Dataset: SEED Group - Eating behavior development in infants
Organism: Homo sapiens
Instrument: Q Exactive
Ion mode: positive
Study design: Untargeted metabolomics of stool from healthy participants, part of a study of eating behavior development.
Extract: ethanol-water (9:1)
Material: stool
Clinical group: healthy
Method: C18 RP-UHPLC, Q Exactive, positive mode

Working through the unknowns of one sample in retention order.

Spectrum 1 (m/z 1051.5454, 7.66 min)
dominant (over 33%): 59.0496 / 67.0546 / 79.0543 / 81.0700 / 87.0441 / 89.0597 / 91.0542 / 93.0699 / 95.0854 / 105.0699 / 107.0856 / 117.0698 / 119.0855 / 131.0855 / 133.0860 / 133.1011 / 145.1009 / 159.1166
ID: Fragments with one fitting formula: 159.1166 C12H15+, 145.1009 C11H13+, 133.1011 C10H13+, 133.0860 C6H13O3+, 131.0855 C10H11+, 119.0855 C9H11+, 117.0698 C9H9+, 107.0856 C8H11+, 105.0699 C8H9+, 95.0854 C7H11+, 93.0699 C7H9+, 91.0542 C7H7+, 89.0597 C4H9O2+, 87.0441 C4H7O2+, 81.0700 C6H9+, 79.0543 C6H7+, 67.0546 C5H7+, 59.0496 C3H7O+. Commonly read as 133.0860 (polyethylene glycol unit), 91.0542 (benzyl or tropylium), 89.0597 (polyethylene glycol unit), though other structures fit.

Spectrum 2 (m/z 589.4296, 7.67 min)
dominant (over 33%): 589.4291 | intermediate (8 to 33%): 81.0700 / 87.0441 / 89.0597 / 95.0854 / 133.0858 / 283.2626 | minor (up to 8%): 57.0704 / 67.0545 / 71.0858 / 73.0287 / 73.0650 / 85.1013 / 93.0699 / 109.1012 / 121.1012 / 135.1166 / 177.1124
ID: Ion C30H62NaO9+, likely [M+Na]+ of C30H62O9; structure open. Another ion of the same compound would help confirm this. Estimated probability 0.76.
Annotated peaks: 589.4291 C30H62NaO9+ (precursor) | 283.2626 C18H35O2+ | 177.1124 C8H17O4+ | 135.1166 C10H15+ | 133.0858 C6H13O3+ | 109.1012 C8H13+ | 95.0854 C7H11+ | 93.0699 C7H9+ | 89.0597 C4H9O2+ | 87.0441 C4H7O2+ | 85.1013 C6H13+ | 81.0700 C6H9+ | 73.0650 C4H9O+ | 73.0287 C3H5O2+ | 71.0858 C5H11+ | 67.0545 C5H7+ | 57.0704 C4H9+

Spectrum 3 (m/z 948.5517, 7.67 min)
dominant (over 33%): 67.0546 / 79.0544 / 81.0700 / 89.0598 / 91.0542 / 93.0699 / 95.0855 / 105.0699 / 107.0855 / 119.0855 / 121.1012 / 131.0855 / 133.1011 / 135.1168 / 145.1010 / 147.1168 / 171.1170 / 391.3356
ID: Ion C47H82NO18+, likely [M+NH4]+ of C47H78O18; structure open. Estimated probability 0.81.
Annotated peaks: 391.3356 C29H43+ | 171.1170 C13H15+ | 147.1168 C11H15+ | 145.1010 C11H13+ | 135.1168 C10H15+ | 133.1011 C10H13+ | 131.0855 C10H11+ | 119.0855 C9H11+ | 107.0855 C8H11+ | 105.0699 C8H9+ | 95.0855 C7H11+ | 93.0699 C7H9+ | 91.0542 C7H7+ | 89.0598 C4H9O2+ | 81.0700 C6H9+ | 79.0544 C6H7+ | 67.0546 C5H7+

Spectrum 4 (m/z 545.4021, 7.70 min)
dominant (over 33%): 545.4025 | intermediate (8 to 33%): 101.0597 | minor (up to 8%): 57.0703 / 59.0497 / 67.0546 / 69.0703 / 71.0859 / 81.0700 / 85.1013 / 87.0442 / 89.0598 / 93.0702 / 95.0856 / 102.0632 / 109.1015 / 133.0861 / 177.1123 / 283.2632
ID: Tentatively CCCCCCCCCCCCCCOCCOCCOCCOCCOCCOCCOCCO or a related isomer (C28H58O8, [M+Na]+). Class: Organooxygen compounds. Another ion of the same compound would help confirm this. Estimated probability 0.50.
Annotated peaks: 545.4025 C28H58NaO8+ (precursor) | 283.2632 C18H35O2+ | 109.1015 C8H13+ | 101.0597 C5H9O2+ | 95.0856 C7H11+ | 93.0702 C7H9+ | 87.0442 C4H7O2+ | 85.1013 C6H13+ | 81.0700 C6H9+ | 71.0859 C5H11+ | 69.0703 C5H9+ | 67.0546 C5H7+ | 59.0497 C3H7O+ | 57.0703 C4H9+

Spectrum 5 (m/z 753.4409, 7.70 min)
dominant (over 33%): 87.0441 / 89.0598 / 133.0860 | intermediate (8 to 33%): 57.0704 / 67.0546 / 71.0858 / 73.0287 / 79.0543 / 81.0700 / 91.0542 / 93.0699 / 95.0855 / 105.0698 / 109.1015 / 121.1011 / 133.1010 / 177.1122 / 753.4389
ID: Formula candidates: C40H65O13+, score 0.75. The first would be C40H64O13 as [M+H]+. Assuming C40H65O13+: fragments: 177.1122 C8H17O4+, 133.1010 C10H13+, 133.0860 C6H13O3+, 109.1015 C8H13+, 105.0698 C8H9+, 95.0855 C7H11+, 93.0699 C7H9+, 91.0542 C7H7+, 89.0598 C4H9O2+, 87.0441 C4H7O2+, 81.0700 C6H9+, 79.0543 C6H7+, 73.0287 C3H5O2+, 71.0858 C5H11+, 67.0546 C5H7+, 57.0704 C4H9+.

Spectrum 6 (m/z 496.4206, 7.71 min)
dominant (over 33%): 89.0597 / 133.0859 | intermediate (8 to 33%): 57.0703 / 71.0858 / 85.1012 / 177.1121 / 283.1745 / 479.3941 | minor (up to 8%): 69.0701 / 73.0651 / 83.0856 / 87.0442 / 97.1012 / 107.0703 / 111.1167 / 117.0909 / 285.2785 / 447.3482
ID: Tentatively 3,6,9,12,15,18-Hexaoxadotriacontan-1-ol, CCCCCCCCCCCCCCOCCOCCOCCOCCOCCOCCO or a related isomer (C26H54O7, [M+NH4]+). Class: Organooxygen compounds. Estimated probability 0.58.
Structure candidates for C26H54O7 [M+NH4]+, most likely first: 3,6,9,12,15,18-Hexaoxadotriacontan-1-ol, CCCCCCCCCCCCCCOCCOCCOCCOCCOCCOCCO 0.58 | something else 0.42
Annotated peaks: 479.3941 C26H55O7+ | 283.1745 C12H27O7+ | 97.1012 C7H13+ | 85.1012 C6H13+ | 83.0856 C6H11+ | 73.0651 C4H9O+ | 71.0858 C5H11+ | 57.0703 C4H9+

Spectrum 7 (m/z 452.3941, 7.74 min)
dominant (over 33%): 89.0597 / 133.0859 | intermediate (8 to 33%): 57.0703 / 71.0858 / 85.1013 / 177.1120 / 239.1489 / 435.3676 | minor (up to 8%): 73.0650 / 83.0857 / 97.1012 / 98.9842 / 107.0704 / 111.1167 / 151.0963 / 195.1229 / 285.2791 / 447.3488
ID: Tentatively CCCCCCCCCCCCCCOCCOCCOCCOCCOCCO or a related isomer (C24H50O6, [M+NH4]+). Class: Organooxygen compounds. Estimated probability 0.55.
Structure candidates for C24H50O6 [M+NH4]+, most likely first: CCCCCCCCCCCCCCOCCOCCOCCOCCOCCO 0.55 | something else 0.45
Annotated peaks: 435.3676 C24H51O6+ | 239.1489 C10H23O6+ | 97.1012 C7H13+ | 85.1013 C6H13+ | 83.0857 C6H11+ | 73.0650 C4H9O+ | 71.0858 C5H11+ | 57.0703 C4H9+

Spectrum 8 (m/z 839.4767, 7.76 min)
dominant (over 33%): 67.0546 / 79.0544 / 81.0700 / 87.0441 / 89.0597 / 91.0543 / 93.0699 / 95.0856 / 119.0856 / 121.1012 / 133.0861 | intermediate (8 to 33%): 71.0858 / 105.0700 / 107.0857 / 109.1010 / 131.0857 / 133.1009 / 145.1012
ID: Fragments with one fitting formula: 145.1012 C11H13+, 133.1009 C10H13+, 133.0861 C6H13O3+, 131.0857 C10H11+, 119.0856 C9H11+, 109.1010 C8H13+, 107.0857 C8H11+, 105.0700 C8H9+, 95.0856 C7H11+, 93.0699 C7H9+, 91.0543 C7H7+, 89.0597 C4H9O2+, 87.0441 C4H7O2+, 81.0700 C6H9+, 79.0544 C6H7+, 71.0858 C5H11+, 67.0546 C5H7+. Commonly read as 133.0861 (polyethylene glycol unit), 91.0543 (benzyl or tropylium), 89.0597 (polyethylene glycol unit), though other structures fit.
